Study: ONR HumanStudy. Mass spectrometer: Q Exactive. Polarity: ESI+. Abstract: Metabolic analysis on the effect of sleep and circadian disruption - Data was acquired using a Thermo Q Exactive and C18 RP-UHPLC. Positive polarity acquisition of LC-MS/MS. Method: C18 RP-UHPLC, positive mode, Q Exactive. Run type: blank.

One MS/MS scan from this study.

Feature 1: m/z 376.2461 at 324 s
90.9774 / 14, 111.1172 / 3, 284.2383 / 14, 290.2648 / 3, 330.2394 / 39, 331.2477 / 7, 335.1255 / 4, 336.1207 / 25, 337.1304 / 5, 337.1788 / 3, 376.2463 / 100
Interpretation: Losses from the precursor: CH2O2 to 330.2394. Formula: undetermined. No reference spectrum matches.
